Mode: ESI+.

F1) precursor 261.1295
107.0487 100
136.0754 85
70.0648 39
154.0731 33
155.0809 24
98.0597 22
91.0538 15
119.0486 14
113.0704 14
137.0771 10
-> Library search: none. No confident formula. Small ions: 91.0538 C7H7+. Observed at 1.0 min.

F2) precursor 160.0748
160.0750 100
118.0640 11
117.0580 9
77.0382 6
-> [M+H]+ of C10H9NO; best candidate, uncertain: Hydroxymethylquinoline, Cc1cc(O)c2ccccc2n1. Estimated probability 0.65. Observed at 2.5 min.
Structure candidates for C10H9NO [M+H]+, most likely first: 65% Hydroxymethylquinoline, Cc1cc(O)c2ccccc2n1 | 4% 3-Acetylindole, CC(=O)c1c[nH]c2ccccc12 | 31% other
Peaks: m/z 160.0750 C10H10NO+ precursor | m/z 118.0640 C8H8N+ (loss of C2H2O) | m/z 77.0382 C6H5+ (loss of C4H5NO)

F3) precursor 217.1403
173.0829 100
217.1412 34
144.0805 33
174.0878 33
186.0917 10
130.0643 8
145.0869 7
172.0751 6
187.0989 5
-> [M+H]+ of C14H17NO; best candidate, uncertain: 2-butyl-3-methyl-1H-quinolin-4-one, CCCCc1[nH]c2ccccc2c(=O)c1C. The selected precursor is its M+1 isotope peak. Estimated probability 0.50. Observed at 6.5 min.

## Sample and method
Species: Burkholderia
Acquired on: impact
Medium: LB
Time: 48 h
Extract: ethyl acetate
Title: Burkholderia trimethoprim LB
Repository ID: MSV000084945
